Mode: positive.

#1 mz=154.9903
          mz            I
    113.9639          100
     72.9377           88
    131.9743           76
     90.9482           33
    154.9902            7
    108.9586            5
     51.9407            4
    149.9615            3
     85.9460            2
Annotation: Reads as inorganic or metal-containing ion. Confidence 0.80. Retention time: 457 s.

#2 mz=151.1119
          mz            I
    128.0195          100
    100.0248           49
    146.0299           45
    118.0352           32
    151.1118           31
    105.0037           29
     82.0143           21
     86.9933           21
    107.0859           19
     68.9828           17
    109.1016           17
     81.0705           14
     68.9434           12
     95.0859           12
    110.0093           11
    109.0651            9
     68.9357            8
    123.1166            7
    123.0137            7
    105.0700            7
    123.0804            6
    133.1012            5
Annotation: Ion formula C10H15O+; adduct and structure open. Some main peaks are unassigned, so the spectrum may be mixed. Retention time: 447 s.

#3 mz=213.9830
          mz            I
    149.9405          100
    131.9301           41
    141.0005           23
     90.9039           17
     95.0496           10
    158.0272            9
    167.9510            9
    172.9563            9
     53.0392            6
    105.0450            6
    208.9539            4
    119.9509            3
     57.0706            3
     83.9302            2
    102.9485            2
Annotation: Reads as inorganic or metal-containing ion. A better scan would help confirm this. Confidence 0.78. Retention time: 457 s.

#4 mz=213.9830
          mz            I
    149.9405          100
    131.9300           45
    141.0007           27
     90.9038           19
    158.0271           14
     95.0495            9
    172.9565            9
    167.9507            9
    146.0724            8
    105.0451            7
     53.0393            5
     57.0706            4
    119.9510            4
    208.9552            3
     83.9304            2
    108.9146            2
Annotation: Reads as inorganic or metal-containing ion. A better scan would help confirm this. Confidence 0.78. Retention time: 446 s.

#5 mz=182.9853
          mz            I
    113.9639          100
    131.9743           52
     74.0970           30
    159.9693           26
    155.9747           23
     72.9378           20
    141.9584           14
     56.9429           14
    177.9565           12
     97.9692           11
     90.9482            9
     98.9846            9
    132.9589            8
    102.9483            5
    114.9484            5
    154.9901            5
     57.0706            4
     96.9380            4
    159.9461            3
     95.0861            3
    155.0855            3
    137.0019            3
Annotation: Reads as inorganic or metal-containing ion. Confidence 0.80. Retention time: 448 s.

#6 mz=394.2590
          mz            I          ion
     74.0971          100    C4H12N+
    198.1489           23 C11H20NO2+ (C11H16O3 lost)
    234.1076           20
    206.1125           14
    170.1546           13  C10H20NO+
     57.0706           12      C4H9+
    321.2130           10
     88.1126            3
    263.2240            2
Annotation: Tentative composition C22H36NO5+. Confidence 0.69. Retention time: 447 s.

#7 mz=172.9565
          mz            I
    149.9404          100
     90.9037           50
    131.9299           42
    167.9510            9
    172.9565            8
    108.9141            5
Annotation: Reads as inorganic or metal-containing ion. Confidence 0.80. Retention time: 452 s.

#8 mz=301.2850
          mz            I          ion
     74.0971          100    C4H12N+
     57.0706           11      C4H9+
    149.9403            9
    255.1728            6
    255.1382            5
    145.1010            5 C11H13+ (C6H24N2O2 lost)
    119.0861            5 C9H11+ (C8H26N2O2 lost)
    283.1325            5
    213.1258            4
    227.1432            4
    159.1168            4 C12H15+ (C5H22N2O2 lost)
    105.0704            4
     81.0701            4
    133.1014            4
    157.1009            4
    183.1176            4
    283.1672            4
    241.1211            4
    201.1279            3
    131.0864            3
    151.9379            3
    223.0569            3
Annotation: Tentative composition C17H37N2O2+. A better scan would help confirm this. Confidence 0.84. Retention time: 452 s.

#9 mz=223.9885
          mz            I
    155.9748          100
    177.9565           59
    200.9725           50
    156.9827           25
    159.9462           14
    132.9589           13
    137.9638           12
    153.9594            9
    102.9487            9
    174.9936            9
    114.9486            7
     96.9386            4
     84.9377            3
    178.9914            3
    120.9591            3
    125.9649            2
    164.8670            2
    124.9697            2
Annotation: Reads as inorganic or metal-containing ion. Confidence 0.80. Retention time: 454 s.

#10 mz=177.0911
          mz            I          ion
    159.0805          100 C11H11O+ (H2O lost)
    153.9369           65
    177.0910           42 C11H13O2+ precursor
    135.9265           30
    131.0857           25 C10H11+ (CH2O2 lost)
     94.9002           16
    171.9475           10
    128.9510            7
    107.0856            6 C8H11+ (C3H2O2 lost)
     69.0341            6 C4H5O+ (C7H8O lost)
    118.9677            5
    146.9609            5
    159.1165            5
    121.1013            5 C9H13+ (C2O2 lost)
     91.0547            4
     93.0701            4
    116.9720            3
    149.0961            3
     55.9350            3
    112.9109            3
    135.0806            2
    105.0700            2
Annotation: C11H13O2+; most likely C11H12O2 as [M+H]+. No structure assigned. Confidence 0.85. Retention time: 452 s.

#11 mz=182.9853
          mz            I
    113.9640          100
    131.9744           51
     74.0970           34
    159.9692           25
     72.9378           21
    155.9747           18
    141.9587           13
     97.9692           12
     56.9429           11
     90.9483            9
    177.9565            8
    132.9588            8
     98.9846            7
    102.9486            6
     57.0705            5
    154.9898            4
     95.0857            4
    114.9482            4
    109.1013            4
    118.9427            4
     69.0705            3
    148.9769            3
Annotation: Reads as inorganic or metal-containing ion. Confidence 0.80. Retention time: 454 s.

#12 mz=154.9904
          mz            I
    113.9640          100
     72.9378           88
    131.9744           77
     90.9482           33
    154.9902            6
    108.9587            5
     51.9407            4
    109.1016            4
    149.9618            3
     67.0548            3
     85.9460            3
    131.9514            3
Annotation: Reads as inorganic or metal-containing ion. Confidence 0.80. Retention time: 446 s.

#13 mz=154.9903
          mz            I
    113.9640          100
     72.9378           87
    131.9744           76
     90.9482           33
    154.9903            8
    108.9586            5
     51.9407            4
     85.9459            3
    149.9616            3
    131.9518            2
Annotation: Reads as inorganic or metal-containing ion. Confidence 0.80. Retention time: 451 s.

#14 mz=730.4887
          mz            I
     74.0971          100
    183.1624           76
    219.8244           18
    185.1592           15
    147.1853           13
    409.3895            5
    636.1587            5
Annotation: Ranked ion formulas (unconfirmed): C42H68NO9+ (score 0.29, explains 54%). By mass alone: 74.0971 C4H12N+. Retention time: 457 s.

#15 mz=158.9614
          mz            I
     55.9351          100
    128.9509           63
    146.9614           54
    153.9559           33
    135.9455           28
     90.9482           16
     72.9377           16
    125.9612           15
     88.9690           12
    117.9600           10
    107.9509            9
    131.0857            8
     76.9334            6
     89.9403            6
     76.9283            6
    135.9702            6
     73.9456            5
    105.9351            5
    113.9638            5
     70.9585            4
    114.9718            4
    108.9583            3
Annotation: Reads as inorganic or metal-containing ion. Confidence 0.80. Retention time: 455 s.

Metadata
Source given for the study: environmental samples
Acquired on: Q Exactive
Setting: shipboard incubation experiment
Method: LC-MS/MS positive mode, Q Exactive
Material: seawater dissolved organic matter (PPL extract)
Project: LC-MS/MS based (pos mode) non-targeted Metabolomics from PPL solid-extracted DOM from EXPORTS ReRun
